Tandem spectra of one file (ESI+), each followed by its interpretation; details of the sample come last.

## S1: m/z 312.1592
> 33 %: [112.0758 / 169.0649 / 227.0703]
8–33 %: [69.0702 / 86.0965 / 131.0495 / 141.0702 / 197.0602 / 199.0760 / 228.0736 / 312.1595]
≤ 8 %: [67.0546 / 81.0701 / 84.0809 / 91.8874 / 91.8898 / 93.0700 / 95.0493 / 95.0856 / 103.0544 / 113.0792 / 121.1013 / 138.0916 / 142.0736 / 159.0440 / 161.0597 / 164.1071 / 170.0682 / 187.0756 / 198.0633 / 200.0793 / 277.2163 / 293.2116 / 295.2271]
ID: Likely Piperettine, O=C(C=CC=CC=Cc1ccc2c(c1)OCO2)N1CCCCC1 (C19H21NO3, [M+H]+). RT 5.0 min.
Assigned peaks: 69.0702 C5H9+ | 84.0809 C5H10N+ tetrahydropyridinium (piperidine type) | 86.0965 C5H12N+ | 112.0758 C6H10NO+ | 131.0495 C9H7O+ (loss of C10H15NO2) | 141.0702 C11H9+ (loss of C8H13NO3) | 161.0597 C10H9O2+ (loss of C9H13NO) | 164.1071 C10H14NO+ (loss of C9H8O2) | 169.0649 C12H9O+ (loss of C7H13NO2) | 197.0602 C13H9O2+ (loss of C6H13NO) | 199.0760 C13H11O2+ (loss of C6H11NO) | 227.0703 C14H11O3+ (loss of C5H11N) | 312.1595 C19H22NO3+ (precursor)
Structure candidates for C19H21NO3 [M+H]+, most likely first: 72% Piperettine, O=C(C=CC=CC=Cc1ccc2c(c1)OCO2)N1CCCCC1 | 28% not listed

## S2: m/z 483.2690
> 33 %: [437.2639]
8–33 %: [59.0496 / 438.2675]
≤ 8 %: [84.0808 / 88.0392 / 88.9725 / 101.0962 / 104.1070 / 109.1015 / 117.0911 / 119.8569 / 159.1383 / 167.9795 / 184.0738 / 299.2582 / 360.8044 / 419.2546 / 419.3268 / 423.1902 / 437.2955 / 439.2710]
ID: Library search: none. Formula candidates: C24H39N2O8+, score 0.34. Precursor loses CH2O2 to 437.2639. Low-mass fragments fit 59.0496 C3H7O+. RT 5.0 min.

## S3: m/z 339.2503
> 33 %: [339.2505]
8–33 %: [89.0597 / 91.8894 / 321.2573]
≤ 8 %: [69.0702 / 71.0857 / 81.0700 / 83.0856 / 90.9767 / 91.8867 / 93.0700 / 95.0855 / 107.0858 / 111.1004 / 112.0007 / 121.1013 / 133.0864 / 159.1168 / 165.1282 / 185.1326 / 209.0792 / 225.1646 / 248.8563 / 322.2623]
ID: Best ion formula, uncertain: C18H36NaO4+. A better scan would help confirm this. RT 5.0 min.

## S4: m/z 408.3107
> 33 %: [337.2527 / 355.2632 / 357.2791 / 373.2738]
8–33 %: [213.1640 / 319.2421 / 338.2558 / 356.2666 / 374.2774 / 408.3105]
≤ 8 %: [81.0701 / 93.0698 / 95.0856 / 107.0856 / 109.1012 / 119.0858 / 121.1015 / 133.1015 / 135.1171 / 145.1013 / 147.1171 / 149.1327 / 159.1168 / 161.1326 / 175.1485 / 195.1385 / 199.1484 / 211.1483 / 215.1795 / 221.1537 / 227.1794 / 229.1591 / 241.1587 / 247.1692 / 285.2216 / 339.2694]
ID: Tentatively 7alpha-hydroxy-3-oxo-5beta-cholan-24-oate, CC(CCC(=O)O)C1CCC2C3C(O)CC4CC(=O)CCC4(C)C3CCC12C or a related isomer (C24H38O4, [M+NH4]+). Class: Steroids and steroid derivatives. RT 5.0 min.
Assigned peaks: 81.0701 C6H9+ | 95.0856 C7H11+ | 107.0856 C8H11+ | 109.1012 C8H13+ | 119.0858 C9H11+ | 121.1015 C9H13+ | 133.1015 C10H13+ | 135.1171 C10H15+ | 145.1013 C11H13+ | 147.1171 C11H15+ | 149.1327 C11H17+ | 159.1168 C12H15+ | 161.1326 C12H17+ | 175.1485 C13H19+ | 211.1483 C16H19+ (loss of C8H23NO4) | 213.1640 C16H21+ (loss of C8H21NO4) | 215.1795 C16H23+ (loss of C8H19NO4) | 247.1692 C16H23O2+ (loss of C8H19NO2) | 319.2421 C24H31+ (loss of H11NO4) | 337.2527 C24H33O+ (loss of H9NO3) | 355.2632 C24H35O2+ (loss of 2 H2O + NH3) | 373.2738 C24H37O3+ (loss of H2O + NH3) | 408.3105 C24H42NO4+ (precursor)
Structure candidates for C24H38O4 [M+NH4]+, most likely first: 42% 7alpha-hydroxy-3-oxo-5beta-cholan-24-oate, CC(CCC(=O)O)C1CCC2C3C(O)CC4CC(=O)CCC4(C)C3CCC12C | 24% 12alpha-hydroxy-3-oxo-5beta-cholan-24-oate, CC(CCC(=O)O)C1CCC2C3CCC4CC(=O)CCC4(C)C3CC(O)C12C | 6% 3beta-Hydroxy-11-oxo-5beta-cholan-24-oic Acid, CC(CCC(=O)O)C1CCC2C3CCC4CC(O)CCC4(C)C3C(=O)CC12C | 5% CC(CCC(=O)O)C1CCC2C3CC(=O)C4CC(O)CCC4(C)C3CCC12C | 23% not listed

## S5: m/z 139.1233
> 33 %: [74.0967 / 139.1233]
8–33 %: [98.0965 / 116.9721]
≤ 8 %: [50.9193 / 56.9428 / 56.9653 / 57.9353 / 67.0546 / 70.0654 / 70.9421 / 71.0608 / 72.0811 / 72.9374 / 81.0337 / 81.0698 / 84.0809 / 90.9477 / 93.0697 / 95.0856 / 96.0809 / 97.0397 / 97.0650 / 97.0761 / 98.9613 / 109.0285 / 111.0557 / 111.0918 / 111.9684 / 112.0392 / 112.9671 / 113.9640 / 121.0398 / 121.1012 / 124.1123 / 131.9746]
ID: Best ion formula, uncertain: C8H15N2+. A better scan would help confirm this. RT 5.1 min.
Assigned peaks: 70.0654 C4H8N+ (loss of C4H7N) | 72.0811 C4H10N+ (loss of C4H5N) | 74.0967 C4H12N+ (loss of C4H3N) | 84.0809 C5H10N+ (loss of C3H5N) | 96.0809 C6H10N+ (loss of C2H5N) | 97.0761 C5H9N2+ (loss of C3H6) | 98.0965 C6H12N+ (loss of C2H3N) | 111.0918 C6H11N2+ (loss of C2H4) | 139.1233 C8H15N2+ (precursor)

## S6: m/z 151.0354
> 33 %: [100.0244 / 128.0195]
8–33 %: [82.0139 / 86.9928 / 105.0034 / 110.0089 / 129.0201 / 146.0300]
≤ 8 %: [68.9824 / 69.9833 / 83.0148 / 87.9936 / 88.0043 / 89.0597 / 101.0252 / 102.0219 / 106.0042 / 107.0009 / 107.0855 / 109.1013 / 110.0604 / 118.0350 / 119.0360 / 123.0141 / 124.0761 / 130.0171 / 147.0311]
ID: Likely magnesium adduct ion: MgC5H7N2O2+. RT 5.1 min.

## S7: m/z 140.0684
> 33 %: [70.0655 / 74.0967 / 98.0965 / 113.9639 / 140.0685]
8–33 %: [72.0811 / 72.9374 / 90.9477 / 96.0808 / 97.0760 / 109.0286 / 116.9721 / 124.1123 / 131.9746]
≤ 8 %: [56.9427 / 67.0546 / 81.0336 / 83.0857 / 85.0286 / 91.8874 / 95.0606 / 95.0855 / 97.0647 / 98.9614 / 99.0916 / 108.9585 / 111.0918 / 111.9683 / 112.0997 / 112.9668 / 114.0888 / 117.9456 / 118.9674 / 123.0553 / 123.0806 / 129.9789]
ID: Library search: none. No confident formula. Low-mass fragments fit 72.0811 C4H10N+, 70.0655 C4H8N+. Possible markers: 70.0655 (proline immonium). RT 5.1 min.

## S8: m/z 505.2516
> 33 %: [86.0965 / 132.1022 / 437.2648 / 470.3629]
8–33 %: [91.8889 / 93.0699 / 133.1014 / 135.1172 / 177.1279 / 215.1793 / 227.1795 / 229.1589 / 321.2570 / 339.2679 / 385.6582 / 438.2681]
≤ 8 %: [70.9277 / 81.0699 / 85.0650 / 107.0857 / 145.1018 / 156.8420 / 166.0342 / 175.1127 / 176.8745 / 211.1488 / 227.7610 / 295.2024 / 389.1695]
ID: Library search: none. No confident formula. Low-mass fragments fit 145.1018 C11H13+, 135.1172 C10H15+, 133.1014 C10H13+, 132.1022 C6H14NO2+, 107.0857 C8H11+, 93.0699 C7H9+, 86.0965 C5H12N+, 85.0650 C5H9O+, 81.0699 C6H9+. Possible markers: 86.0965 (leucine or isoleucine immonium). RT 5.1 min.

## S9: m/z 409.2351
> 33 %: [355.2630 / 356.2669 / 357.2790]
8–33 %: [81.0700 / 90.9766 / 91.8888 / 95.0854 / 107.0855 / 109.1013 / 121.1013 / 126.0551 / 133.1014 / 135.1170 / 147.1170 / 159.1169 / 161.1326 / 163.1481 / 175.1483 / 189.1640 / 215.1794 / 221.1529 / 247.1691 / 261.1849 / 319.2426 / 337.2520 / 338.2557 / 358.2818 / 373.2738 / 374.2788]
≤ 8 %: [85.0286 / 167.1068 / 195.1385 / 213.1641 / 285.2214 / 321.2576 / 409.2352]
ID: The ion is C21H38KO5+. This ion alone may not settle the call. Much of the strong signal is not assigned to this ion. RT 5.1 min.

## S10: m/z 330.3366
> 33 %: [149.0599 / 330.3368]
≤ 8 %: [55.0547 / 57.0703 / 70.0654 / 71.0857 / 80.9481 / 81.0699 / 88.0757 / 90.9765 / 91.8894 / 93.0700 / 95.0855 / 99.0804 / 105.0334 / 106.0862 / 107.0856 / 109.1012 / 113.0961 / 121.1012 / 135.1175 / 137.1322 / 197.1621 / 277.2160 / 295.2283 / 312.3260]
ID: C20H44NO2+; most likely C20H40O2 as [M+NH4]+. No structure assigned. RT 5.1 min.

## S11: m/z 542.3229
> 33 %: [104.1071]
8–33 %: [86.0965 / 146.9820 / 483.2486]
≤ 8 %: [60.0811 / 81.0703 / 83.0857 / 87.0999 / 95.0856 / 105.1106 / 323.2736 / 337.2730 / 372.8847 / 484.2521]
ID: C26H50NNaO7P+; most likely C26H50NO7P as [M+Na]+. No structure assigned. RT 5.1 min.
Assigned peaks: 86.0965 C5H12N+ | 104.1071 C5H14NO+ | 146.9820 C2H5NaO4P+ | 483.2486 C23H41NaO7P+ (loss of C3H9N)

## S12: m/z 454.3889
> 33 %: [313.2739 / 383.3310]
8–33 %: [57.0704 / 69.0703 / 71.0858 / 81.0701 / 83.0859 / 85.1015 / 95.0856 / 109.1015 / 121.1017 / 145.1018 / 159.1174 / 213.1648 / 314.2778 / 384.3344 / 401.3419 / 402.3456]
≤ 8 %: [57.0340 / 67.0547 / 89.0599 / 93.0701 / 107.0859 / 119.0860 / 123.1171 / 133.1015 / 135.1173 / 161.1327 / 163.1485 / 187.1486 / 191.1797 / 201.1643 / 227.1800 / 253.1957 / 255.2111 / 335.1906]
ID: Tentatively 5beta-cholestane-3alpha,7alpha,12alpha,26-tetrol, CC(CO)CCCC(C)C1CCC2C3C(O)CC4CC(O)CCC4(C)C3CC(O)C12C or a related isomer (C27H48O4, [M+NH4]+). RT 5.1 min.
Assigned peaks: 57.0340 C3H5O+ | 57.0704 C4H9+ | 67.0547 C5H7+ | 69.0703 C5H9+ | 71.0858 C5H11+ | 81.0701 C6H9+ | 83.0859 C6H11+ | 85.1015 C6H13+ | 93.0701 C7H9+ | 95.0856 C7H11+ | 107.0859 C8H11+ | 109.1015 C8H13+ | 119.0860 C9H11+ | 121.1017 C9H13+ | 123.1171 C9H15+ | 133.1015 C10H13+ | 135.1173 C10H15+ | 145.1018 C11H13+ | 159.1174 C12H15+ | 161.1327 C12H17+ | 163.1485 C12H19+ | 187.1486 C14H19+ | 191.1797 C14H23+ | 201.1643 C15H21+ | 213.1648 C16H21+ | 227.1800 C17H23+ | 313.2739 C19H37O3+ (loss of C8H15NO) | 383.3310 C27H43O+ (loss of H9NO3) | 401.3419 C27H45O2+ (loss of 2 H2O + NH3)
Structure candidates for C27H48O4 [M+NH4]+, most likely first: 11% 5beta-cholestane-3alpha,7alpha,12alpha,26-tetrol, CC(CO)CCCC(C)C1CCC2C3C(O)CC4CC(O)CCC4(C)C3CC(O)C12C | 89% not listed

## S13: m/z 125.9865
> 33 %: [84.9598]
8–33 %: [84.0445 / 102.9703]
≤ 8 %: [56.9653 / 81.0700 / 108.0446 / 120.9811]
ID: Likely calcium adduct ion: CaC3H4NO2+. RT 5.1 min.

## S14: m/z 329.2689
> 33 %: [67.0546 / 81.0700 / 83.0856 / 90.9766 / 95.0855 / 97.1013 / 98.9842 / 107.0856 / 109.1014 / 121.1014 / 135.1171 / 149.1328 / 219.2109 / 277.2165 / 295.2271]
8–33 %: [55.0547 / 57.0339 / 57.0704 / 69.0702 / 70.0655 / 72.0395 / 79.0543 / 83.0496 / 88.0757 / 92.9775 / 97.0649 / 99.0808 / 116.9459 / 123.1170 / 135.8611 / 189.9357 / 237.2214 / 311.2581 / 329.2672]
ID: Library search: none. No confident formula. Precursor loses H2O to 311.2581. Low-mass fragments fit 123.1170 C9H15+, 121.1014 C9H13+, 109.1014 C8H13+, 107.0856 C8H11+, 99.0808 C6H11O+, 97.1013 C7H13+, 97.0649 C6H9O+, 95.0855 C7H11+, 88.0757 C4H10NO+, 83.0856 C6H11+, 83.0496 C5H7O+, 81.0700 C6H9+, 79.0543 C6H7+, 70.0655 C4H8N+, 69.0702 C5H9+, 67.0546 C5H7+, 57.0704 C4H9+, 57.0339 C3H5O+, 55.0547 C4H7+. Possible markers: 70.0655 (proline immonium). RT 5.1 min.

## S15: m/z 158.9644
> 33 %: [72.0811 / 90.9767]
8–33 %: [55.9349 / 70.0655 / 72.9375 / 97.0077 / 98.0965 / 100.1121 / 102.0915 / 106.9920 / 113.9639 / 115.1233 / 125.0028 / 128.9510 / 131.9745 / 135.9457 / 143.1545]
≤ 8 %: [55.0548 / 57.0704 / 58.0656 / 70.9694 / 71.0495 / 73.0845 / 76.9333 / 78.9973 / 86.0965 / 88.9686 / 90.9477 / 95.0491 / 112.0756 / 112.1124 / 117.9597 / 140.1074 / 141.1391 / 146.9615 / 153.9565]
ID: Likely inorganic or metal-containing ion. A better scan would help confirm this. RT 5.1 min.

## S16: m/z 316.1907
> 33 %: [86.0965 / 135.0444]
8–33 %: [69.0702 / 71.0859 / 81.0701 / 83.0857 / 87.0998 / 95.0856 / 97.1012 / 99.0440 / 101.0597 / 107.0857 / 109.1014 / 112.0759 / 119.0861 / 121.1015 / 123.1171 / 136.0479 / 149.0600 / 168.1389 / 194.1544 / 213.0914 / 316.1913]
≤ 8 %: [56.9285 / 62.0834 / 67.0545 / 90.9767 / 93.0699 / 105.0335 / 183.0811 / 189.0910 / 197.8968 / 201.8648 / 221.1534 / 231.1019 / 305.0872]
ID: Likely piperettine, O=C(CCCCC=Cc1ccc2c(c1)OCO2)N1CCCCC1 (C19H25NO3, [M+H]+). RT 5.1 min.
Assigned peaks: 67.0545 C5H7+ | 69.0702 C5H9+ | 71.0859 C5H11+ | 81.0701 C6H9+ | 83.0857 C6H11+ | 86.0965 C5H12N+ | 93.0699 C7H9+ | 95.0856 C7H11+ | 97.1012 C7H13+ | 99.0440 C5H7O2+ | 101.0597 C5H9O2+ | 105.0335 C7H5O+ | 107.0857 C8H11+ | 109.1014 C8H13+ | 112.0759 C6H10NO+ | 119.0861 C9H11+ (loss of C10H15NO3) | 121.1015 C9H13+ (loss of C10H13NO3) | 123.1171 C9H15+ (loss of C10H11NO3) | 135.0444 C8H7O2+ (loss of C11H19NO) | 149.0600 C9H9O2+ (loss of C10H17NO) | 168.1389 C10H18NO+ (loss of C9H8O2) | 183.0811 C13H11O+ (loss of C6H15NO2) | 189.0910 C12H13O2+ (loss of C7H13NO) | 194.1544 C12H20NO+ (loss of C7H6O2) | 213.0914 C14H13O2+ (loss of C5H13NO) | 221.1534 C14H21O2+ (loss of C5H5NO) | 231.1019 C14H15O3+ (loss of C5H11N) | 316.1913 C19H26NO3+ (precursor)
Structure candidates for C19H25NO3 [M+H]+, most likely first: 75% piperettine, O=C(CCCCC=Cc1ccc2c(c1)OCO2)N1CCCCC1 | 25% not listed

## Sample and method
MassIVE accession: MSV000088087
